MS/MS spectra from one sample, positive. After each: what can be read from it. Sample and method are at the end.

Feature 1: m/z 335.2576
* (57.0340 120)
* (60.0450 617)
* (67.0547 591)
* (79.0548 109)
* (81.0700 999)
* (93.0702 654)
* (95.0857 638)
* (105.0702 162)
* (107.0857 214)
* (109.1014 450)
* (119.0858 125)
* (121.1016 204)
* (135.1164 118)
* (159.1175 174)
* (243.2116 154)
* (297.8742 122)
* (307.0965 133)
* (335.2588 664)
A weak lead: MG 18:3, C21H36O4, [M+H-H2O]+. (p = 0.64). RT = 5.2 min.
Fragment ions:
  m/z 57.0340 C3H5O+
  m/z 67.0547 C5H7+
  m/z 79.0548 C6H7+
  m/z 81.0700 C6H9+
  m/z 93.0702 C7H9+
  m/z 95.0857 C7H11+
  m/z 105.0702 C8H9+
  m/z 107.0857 C8H11+
  m/z 109.1014 C8H13+
  m/z 119.0858 C9H11+
  m/z 121.1016 C9H13+
  m/z 135.1164 C10H15+
  m/z 159.1175 C12H15+
  m/z 243.2116 C18H27+ (C3H8O3 lost)
  m/z 335.2588 C21H35O3+ precursor

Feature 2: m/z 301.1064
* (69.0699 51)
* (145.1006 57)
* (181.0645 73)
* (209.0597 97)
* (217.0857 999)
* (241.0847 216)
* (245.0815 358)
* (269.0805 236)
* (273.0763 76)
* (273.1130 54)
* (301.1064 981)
Tentatively Cc1cc(O)c(C)c2c1Oc1c(C)c(O)cc(C)c1C(=O)O2 or a related isomer (C17H16O5, [M+H]+). (p = 0.62). RT = 4.9 min.
Fragment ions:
  m/z 69.0699 C5H9+
  m/z 145.1006 C11H13+
  m/z 181.0645 C13H9O+
  m/z 209.0597 C14H9O2+ (C3H8O3 lost)
  m/z 217.0857 C13H13O3+ (C4H4O2 lost)
  m/z 245.0815 C14H13O4+ (C3H4O lost)
  m/z 269.0805 C16H13O4+ (CH4O lost)
  m/z 273.0763 C15H13O5+ (C2H4 lost)
  m/z 273.1130 C16H17O4+ (CO lost)
  m/z 301.1064 C17H17O5+ precursor
Ranked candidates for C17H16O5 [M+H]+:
  Cc1cc(O)c(C)c2c1Oc1c(C)c(O)cc(C)c1C(=O)O2 (21%)
  something else (79%)

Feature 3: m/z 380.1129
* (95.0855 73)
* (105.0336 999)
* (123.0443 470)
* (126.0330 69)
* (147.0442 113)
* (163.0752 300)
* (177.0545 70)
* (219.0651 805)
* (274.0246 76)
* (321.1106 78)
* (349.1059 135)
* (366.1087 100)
By mass alone: 123.0443 C7H7O2+, 95.0855 C7H11+. Tentative formulas, best first: C13H22N3O8S+, score 0.15. RT = 5.1 min

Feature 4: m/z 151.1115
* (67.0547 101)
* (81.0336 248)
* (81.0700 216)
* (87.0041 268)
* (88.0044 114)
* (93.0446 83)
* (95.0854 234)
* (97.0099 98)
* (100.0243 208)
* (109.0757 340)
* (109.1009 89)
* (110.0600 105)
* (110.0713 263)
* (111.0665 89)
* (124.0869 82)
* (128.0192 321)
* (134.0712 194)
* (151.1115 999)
Ion formula probably C10H15O+. RT = 6.1 min

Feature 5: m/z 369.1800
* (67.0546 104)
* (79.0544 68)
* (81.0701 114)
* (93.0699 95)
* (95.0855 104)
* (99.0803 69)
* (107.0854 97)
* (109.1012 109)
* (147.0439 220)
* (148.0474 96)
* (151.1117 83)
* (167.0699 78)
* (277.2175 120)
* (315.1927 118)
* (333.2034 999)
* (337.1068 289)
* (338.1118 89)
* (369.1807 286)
Precursor loses HCl to 333.2034. By mass alone: 151.1117 C10H15O+, 109.1012 C8H13+, 107.0854 C8H11+, 99.0803 C6H11O+, 95.0855 C7H11+, 93.0699 C7H9+, 81.0701 C6H9+, 79.0544 C6H7+, 67.0546 C5H7+. RT = 5.0 min

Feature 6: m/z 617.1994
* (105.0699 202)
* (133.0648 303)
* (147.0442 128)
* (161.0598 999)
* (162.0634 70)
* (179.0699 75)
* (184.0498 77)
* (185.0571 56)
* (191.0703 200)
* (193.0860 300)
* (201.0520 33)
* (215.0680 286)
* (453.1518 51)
By mass alone: 105.0699 C8H9+. Tentative formulas, best first: C32H34NaO11+, score 0.23. RT = 5.3 min

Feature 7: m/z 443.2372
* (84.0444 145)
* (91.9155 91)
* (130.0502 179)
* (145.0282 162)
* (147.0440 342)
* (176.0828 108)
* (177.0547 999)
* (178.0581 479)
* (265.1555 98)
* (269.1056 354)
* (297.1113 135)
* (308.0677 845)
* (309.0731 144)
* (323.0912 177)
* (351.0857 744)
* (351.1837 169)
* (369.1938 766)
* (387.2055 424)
By mass alone: 130.0502 C5H8NO3+, 84.0444 C4H6NO+. RT = 4.5 min

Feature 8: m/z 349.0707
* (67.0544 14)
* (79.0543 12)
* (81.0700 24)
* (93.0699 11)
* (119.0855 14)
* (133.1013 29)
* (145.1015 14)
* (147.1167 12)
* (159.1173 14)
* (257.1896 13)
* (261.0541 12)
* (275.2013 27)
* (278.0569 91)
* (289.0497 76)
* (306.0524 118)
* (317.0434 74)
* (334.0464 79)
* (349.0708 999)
Ion formula probably C20H13O6+. (p = 0.70). RT = 5.0 min.
Fragment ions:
  m/z 261.0541 C17H9O3+ (C3H4O3 lost)
  m/z 278.0569 C17H10O4+•
  m/z 306.0524 C18H10O5+•
  m/z 334.0464 C19H10O6+•
  m/z 349.0708 C20H13O6+ precursor

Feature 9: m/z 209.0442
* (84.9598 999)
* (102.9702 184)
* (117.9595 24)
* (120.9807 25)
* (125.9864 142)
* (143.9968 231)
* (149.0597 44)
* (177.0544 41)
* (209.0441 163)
Ion formula probably C10H9O5+. The call may need more than this one scan. Much of the strong signal is not assigned to this ion. RT = 5.8 min

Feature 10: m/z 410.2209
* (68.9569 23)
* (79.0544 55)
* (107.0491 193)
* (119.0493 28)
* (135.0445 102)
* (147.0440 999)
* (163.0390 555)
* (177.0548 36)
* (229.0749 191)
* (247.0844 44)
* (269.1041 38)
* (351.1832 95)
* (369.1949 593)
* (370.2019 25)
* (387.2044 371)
By mass alone: 107.0491 C7H7O+, 79.0544 C6H7+. Tentative formulas, best first: C18H36NO7S+, score 0.31. RT = 4.8 min

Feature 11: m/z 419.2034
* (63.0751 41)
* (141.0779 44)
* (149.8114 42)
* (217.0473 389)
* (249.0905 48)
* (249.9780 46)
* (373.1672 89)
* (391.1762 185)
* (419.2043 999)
Ion formula probably C21H32NaO7+. RT = 6.0 min

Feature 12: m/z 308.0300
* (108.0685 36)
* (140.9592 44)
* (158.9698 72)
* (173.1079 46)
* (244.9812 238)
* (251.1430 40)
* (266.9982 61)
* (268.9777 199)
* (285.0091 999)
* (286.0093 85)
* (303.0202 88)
Reads as siloxane background ion. (p = 0.95). RT = 11.4 min

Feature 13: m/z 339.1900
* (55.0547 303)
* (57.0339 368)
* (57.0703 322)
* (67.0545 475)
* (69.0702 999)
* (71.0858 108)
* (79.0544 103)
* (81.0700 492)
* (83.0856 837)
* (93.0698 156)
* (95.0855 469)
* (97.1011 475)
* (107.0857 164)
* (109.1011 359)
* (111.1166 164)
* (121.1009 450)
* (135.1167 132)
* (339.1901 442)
By mass alone: 135.1167 C10H15+, 121.1009 C9H13+, 111.1166 C8H15+, 109.1011 C8H13+, 107.0857 C8H11+, 97.1011 C7H13+, 95.0855 C7H11+, 93.0698 C7H9+, 83.0856 C6H11+, 81.0700 C6H9+, 79.0544 C6H7+, 71.0858 C5H11+, 69.0702 C5H9+, 67.0545 C5H7+, 57.0703 C4H9+, 57.0339 C3H5O+, 55.0547 C4H7+. Tentative formulas, best first: C17H27N2O5+, score 0.13. RT = 6.1 min

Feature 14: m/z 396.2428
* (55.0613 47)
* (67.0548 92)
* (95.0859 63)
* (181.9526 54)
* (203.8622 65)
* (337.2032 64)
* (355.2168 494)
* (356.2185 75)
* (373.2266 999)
By mass alone: 95.0859 C7H11+, 67.0548 C5H7+. RT = 5.9 min

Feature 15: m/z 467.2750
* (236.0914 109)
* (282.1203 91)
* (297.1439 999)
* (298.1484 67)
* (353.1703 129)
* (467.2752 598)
Tentative formulas, best first: C24H39N2O7+, score 0.44. RT = 4.6 min

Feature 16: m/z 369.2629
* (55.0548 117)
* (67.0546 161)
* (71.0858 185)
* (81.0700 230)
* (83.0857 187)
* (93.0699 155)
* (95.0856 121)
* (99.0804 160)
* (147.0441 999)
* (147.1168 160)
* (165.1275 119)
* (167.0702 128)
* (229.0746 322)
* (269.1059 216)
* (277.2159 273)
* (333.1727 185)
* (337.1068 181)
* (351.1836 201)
Ion formula probably C21H37O5+. (p = 0.70). RT = 4.4 min.
Fragment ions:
  m/z 55.0548 C4H7+
  m/z 67.0546 C5H7+
  m/z 71.0858 C5H11+
  m/z 81.0700 C6H9+
  m/z 83.0857 C6H11+
  m/z 93.0699 C7H9+
  m/z 95.0856 C7H11+
  m/z 99.0804 C6H11O+
  m/z 147.0441 C9H7O2+
  m/z 147.1168 C11H15+
  m/z 165.1275 C11H17O+
  m/z 167.0702 C9H11O3+
  m/z 277.2159 C18H29O2+ (C3H8O3 lost)

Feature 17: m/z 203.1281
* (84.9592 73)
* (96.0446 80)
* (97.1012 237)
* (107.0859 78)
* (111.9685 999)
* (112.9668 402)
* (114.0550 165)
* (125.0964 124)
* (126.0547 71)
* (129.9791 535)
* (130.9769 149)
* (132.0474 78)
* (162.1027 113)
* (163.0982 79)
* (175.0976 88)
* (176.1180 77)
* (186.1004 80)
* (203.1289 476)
Ion formula probably C10H19O4+. The call may need more than this one scan. Much of the strong signal is not assigned to this ion. RT = 7.9 min

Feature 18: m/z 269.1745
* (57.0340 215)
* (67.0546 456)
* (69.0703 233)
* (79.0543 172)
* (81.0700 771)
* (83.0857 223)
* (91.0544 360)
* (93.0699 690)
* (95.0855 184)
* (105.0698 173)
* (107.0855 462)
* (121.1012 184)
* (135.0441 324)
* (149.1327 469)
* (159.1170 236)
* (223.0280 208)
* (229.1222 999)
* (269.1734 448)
The ion is C15H25O4+. (p = 1.00). RT = 4.7 min.
Fragment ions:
  m/z 57.0340 C3H5O+
  m/z 67.0546 C5H7+
  m/z 69.0703 C5H9+
  m/z 79.0543 C6H7+
  m/z 81.0700 C6H9+
  m/z 83.0857 C6H11+
  m/z 91.0544 C7H7+
  m/z 93.0699 C7H9+
  m/z 95.0855 C7H11+
  m/z 105.0698 C8H9+
  m/z 107.0855 C8H11+
  m/z 121.1012 C9H13+
  m/z 135.0441 C8H7O2+
  m/z 149.1327 C11H17+
  m/z 159.1170 C12H15+
  m/z 269.1734 C15H25O4+ precursor

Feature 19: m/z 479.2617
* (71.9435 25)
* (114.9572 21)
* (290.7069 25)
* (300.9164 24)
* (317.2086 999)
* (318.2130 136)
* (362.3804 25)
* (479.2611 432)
Ion formula probably C24H40NaO8+. (p = 0.84). RT = 5.2 min.
Fragment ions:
  m/z 317.2086 C18H30NaO3+
  m/z 479.2611 C24H40NaO8+ precursor

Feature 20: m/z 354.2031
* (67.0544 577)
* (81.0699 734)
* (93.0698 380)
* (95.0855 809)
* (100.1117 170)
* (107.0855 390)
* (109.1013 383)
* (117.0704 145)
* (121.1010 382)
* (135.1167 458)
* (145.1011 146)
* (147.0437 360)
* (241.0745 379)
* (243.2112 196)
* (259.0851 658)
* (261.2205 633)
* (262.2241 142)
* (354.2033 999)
By mass alone: 145.1011 C11H13+, 135.1167 C10H15+, 121.1010 C9H13+, 117.0704 C9H9+, 109.1013 C8H13+, 107.0855 C8H11+, 100.1117 C6H14N+, 95.0855 C7H11+, 93.0698 C7H9+, 81.0699 C6H9+, 67.0544 C5H7+. RT = 5.6 min

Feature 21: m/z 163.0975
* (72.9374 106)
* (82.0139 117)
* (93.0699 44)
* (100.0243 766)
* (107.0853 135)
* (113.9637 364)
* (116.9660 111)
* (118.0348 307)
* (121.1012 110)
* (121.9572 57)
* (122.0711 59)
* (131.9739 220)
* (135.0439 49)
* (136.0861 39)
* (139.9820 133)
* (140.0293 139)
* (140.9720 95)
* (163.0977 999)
By mass alone: 122.0711 C6H8N3+, 121.1012 C9H13+, 107.0853 C8H11+, 93.0699 C7H9+. RT = 6.1 min

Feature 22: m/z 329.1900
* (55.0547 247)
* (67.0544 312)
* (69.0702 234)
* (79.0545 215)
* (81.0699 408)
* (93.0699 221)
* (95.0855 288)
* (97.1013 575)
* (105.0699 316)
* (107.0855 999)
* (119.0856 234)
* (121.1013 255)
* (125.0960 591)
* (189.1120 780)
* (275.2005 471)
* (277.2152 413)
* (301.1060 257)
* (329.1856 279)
By mass alone: 125.0960 C8H13O+, 121.1013 C9H13+, 119.0856 C9H11+, 107.0855 C8H11+, 105.0699 C8H9+, 97.1013 C7H13+, 95.0855 C7H11+, 93.0699 C7H9+, 81.0699 C6H9+, 79.0545 C6H7+, 69.0702 C5H9+, 67.0544 C5H7+, 55.0547 C4H7+. RT = 5.4 min

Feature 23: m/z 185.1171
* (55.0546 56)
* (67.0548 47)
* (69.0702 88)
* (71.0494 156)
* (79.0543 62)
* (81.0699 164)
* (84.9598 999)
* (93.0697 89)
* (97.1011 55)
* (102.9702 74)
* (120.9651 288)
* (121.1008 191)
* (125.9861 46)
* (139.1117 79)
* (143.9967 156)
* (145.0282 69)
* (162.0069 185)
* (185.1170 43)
The ion is C10H17O3+. This scan alone may not settle the call. Much of the strong signal is not assigned to this ion. RT = 5.7 min

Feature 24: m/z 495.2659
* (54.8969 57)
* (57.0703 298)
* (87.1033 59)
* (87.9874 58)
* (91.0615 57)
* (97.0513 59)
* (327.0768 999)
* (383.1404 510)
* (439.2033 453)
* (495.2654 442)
Likely formula C30H39O4P ([M+H]+, ion C30H40O4P+). (p = 0.89). RT = 10.6 min.
Fragment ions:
  m/z 57.0703 C4H9+
  m/z 327.0768 C18H16O4P+
  m/z 383.1404 C22H24O4P+
  m/z 439.2033 C26H32O4P+ (C4H8 lost)
  m/z 495.2654 C30H40O4P+ precursor
Ranked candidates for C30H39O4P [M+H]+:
  tris(4-tert-butylphenyl) phosphate, CC(C)(C)c1ccc(OP(=O)(Oc2ccc(C(C)(C)C)cc2)Oc2ccc(C(C)(C)C)cc2)cc1 (23%)
  Tris(tert-butylphenyl) phosphate, CC(C)(C)c1ccccc1OP(=O)(Oc1ccccc1C(C)(C)C)Oc1ccccc1C(C)(C)C (8%)
  something else (69%)

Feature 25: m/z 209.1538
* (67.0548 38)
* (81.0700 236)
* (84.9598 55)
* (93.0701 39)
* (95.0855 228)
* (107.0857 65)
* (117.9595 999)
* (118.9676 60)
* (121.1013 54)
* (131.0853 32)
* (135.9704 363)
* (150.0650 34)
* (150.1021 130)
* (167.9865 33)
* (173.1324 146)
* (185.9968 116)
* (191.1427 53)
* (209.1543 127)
Ion formula probably C13H21O2+. Much of the strong signal is not assigned to this ion. RT = 8.3 min

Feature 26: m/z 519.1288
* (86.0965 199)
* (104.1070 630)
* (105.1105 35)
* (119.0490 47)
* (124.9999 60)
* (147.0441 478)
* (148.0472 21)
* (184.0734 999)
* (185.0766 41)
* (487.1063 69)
By mass alone: 104.1070 C5H14NO+, 86.0965 C5H12N+. Possible markers: 104.1070 (choline). RT = 5.0 min

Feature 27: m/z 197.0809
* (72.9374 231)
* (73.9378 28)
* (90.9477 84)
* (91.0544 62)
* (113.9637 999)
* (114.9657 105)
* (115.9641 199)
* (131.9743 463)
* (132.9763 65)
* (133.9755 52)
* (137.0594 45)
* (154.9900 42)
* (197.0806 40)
Ion formula probably C10H13O4+. The call may need more than this one scan. Much of the strong signal is not assigned to this ion. RT = 7.0 min

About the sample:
Source given for the study: C57BL/6N
MS platform: Q Exactive
Preparation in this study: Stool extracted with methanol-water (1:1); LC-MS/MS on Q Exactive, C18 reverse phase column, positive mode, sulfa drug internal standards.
Time: pre sleep deprivation
Method: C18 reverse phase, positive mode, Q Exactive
Latitude and longitude as deposited: 42.06 N, 87.67 W
Material: rodent bedding
Extract: methanol-water (1:1)
Data set: ONR Primary - Stool
